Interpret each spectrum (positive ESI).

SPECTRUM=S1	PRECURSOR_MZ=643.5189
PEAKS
81.070 112 "C6H9+"
95.086 135 "C7H11+"
97.101 94 "C7H13+"
109.101 100 "C8H13+"
119.086 74 "C9H11+"
133.102 51 "C10H13+"
262.252 734 "C18H32N+"
280.263 335 "C18H34NO+"
500.481 276 "C34H62NO+ (loss of C2H10NO4P)"
518.491 1000 "C34H64NO2+ (loss of C2H8NO3P)"
643.516 211 "C36H72N2O5P+ precursor"
Result: Likely formula C36H71N2O5P ([M+H]+, ion C36H72N2O5P+). tR 17.2 min.
Candidates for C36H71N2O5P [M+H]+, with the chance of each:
- CCCCCCCCCC=CCCC=CC(O)C(COP(=O)(O)CCN)NC(=O)CCCCCCCCCCCCCCC (57%)
- none of these (43%)

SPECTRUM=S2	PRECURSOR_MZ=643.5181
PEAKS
81.070 109 "C6H9+"
83.086 89 "C6H11+"
93.071 82 "C7H9+"
95.085 157 "C7H11+"
97.101 110 "C7H13+"
109.101 93 "C8H13+"
119.086 82 "C9H11+"
184.072 53
262.253 726 "C18H32N+"
280.263 353 "C18H34NO+"
500.482 265 "C34H62NO+ (loss of C2H10NO4P)"
518.492 1000 "C34H64NO2+ (loss of C2H8NO3P)"
643.517 218 "C36H72N2O5P+ precursor"
Result: Likely formula C36H71N2O5P ([M+H]+, ion C36H72N2O5P+). tR 17.2 min.
Candidates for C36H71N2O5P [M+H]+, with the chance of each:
- CCCCCCCCCC=CCCC=CC(O)C(COP(=O)(O)CCN)NC(=O)CCCCCCCCCCCCCCC (57%)
- none of these (43%)

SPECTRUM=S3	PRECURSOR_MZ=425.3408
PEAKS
83.086 113 "C6H11+"
107.085 62 "C8H11+"
145.101 49 "C11H13+"
173.096 1000 "C12H13O+"
175.111 167 "C12H15O+"
191.106 892 "C12H15O2+"
215.143 55 "C15H19O+"
425.340 915 "C29H45O2+ precursor"
Result: Ion formula probably C29H45O2+. tR 17.3 min.
Candidates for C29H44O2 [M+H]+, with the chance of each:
- CCC(C=CC(C)C1CCC2C3=C(CCC21C)C1(C)CCC(O)CC1=CC3=O)C(C)C (18%)
- CC(CCC(C)C1CCC2C3=C(CCC21C)C1(C)CCC(O)CC1=CC3=O)C1CC1C (6%)
- none of these (76%)

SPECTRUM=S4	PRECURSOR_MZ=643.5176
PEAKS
67.055 44 "C5H7+"
81.070 120 "C6H9+"
83.085 79 "C6H11+"
95.085 162 "C7H11+"
97.101 119 "C7H13+"
109.101 73 "C8H13+"
119.085 80 "C9H11+"
126.031 68 "C2H9NO3P+"
262.252 770 "C18H32N+"
280.262 361 "C18H34NO+"
500.481 301 "C34H62NO+ (loss of C2H10NO4P)"
518.491 1000 "C34H64NO2+ (loss of C2H8NO3P)"
625.503 186 "C36H70N2O4P+ (loss of H2O)"
643.515 256 "C36H72N2O5P+ precursor"
Result: Likely formula C36H71N2O5P ([M+H]+, ion C36H72N2O5P+). tR 17.7 min.
Candidates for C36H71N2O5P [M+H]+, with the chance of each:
- CCCCCCCCCC=CCCC=CC(O)C(COP(=O)(O)CCN)NC(=O)CCCCCCCCCCCCCCC (57%)
- none of these (43%)

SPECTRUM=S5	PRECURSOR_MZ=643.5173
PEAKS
67.056 35
81.070 110 "C6H9+"
83.086 111 "C6H11+"
91.054 69 "C7H7+"
95.085 121 "C7H11+"
97.101 125 "C7H13+"
109.101 66 "C8H13+"
119.085 81 "C9H11+"
126.031 70 "C2H9NO3P+"
262.252 732 "C18H32N+"
280.263 331 "C18H34NO+"
500.482 306 "C34H62NO+ (loss of C2H10NO4P)"
518.492 1000 "C34H64NO2+ (loss of C2H8NO3P)"
643.516 210 "C36H72N2O5P+ precursor"
Result: Likely formula C36H71N2O5P ([M+H]+, ion C36H72N2O5P+). tR 17.7 min.
Candidates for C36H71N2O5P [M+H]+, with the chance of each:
- CCCCCCCCCC=CCCC=CC(O)C(COP(=O)(O)CCN)NC(=O)CCCCCCCCCCCCCCC (57%)
- none of these (43%)

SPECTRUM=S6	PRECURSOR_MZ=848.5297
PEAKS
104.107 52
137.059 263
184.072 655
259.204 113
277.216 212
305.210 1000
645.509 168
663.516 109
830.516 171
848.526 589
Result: Losses from the precursor: H2O to 830.516. Fragments with one fitting formula: 104.107 C5H14NO+. tR 17.8 min.

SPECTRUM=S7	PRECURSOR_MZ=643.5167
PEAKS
81.070 108 "C6H9+"
83.086 96 "C6H11+"
95.085 132 "C7H11+"
97.101 97 "C7H13+"
109.101 85 "C8H13+"
119.085 96 "C9H11+"
133.101 55 "C10H13+"
147.117 30
262.252 687 "C18H32N+"
280.263 290 "C18H34NO+"
500.482 319 "C34H62NO+ (loss of C2H10NO4P)"
518.492 1000 "C34H64NO2+ (loss of C2H8NO3P)"
625.506 177 "C36H70N2O4P+ (loss of H2O)"
643.515 215 "C36H72N2O5P+ precursor"
Result: Likely formula C36H71N2O5P ([M+H]+, ion C36H72N2O5P+). tR 17.9 min.
Candidates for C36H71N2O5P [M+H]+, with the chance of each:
- CCCCCCCCCC=CCCC=CC(O)C(COP(=O)(O)CCN)NC(=O)CCCCCCCCCCCCCCC (57%)
- none of these (43%)

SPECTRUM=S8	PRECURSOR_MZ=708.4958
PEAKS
104.107 359 "C5H14NO+"
125.000 49 "C2H6O4P+"
184.073 1000
708.495 299 "C40H71NO7P+ precursor"
Result: Tentatively the lipid LPC 32:6 (C40H70NO7P, [M+H]+). tR 17.9 min.

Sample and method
Organism: Orbicella faveolata
Acquired on: impact II
Preparation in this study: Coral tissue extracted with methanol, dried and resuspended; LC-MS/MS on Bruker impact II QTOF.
Health: SCTLD present
Setting: Sand
Time: Summer
Material: coral tissue extract
Treatment: amoxicillin
Dataset: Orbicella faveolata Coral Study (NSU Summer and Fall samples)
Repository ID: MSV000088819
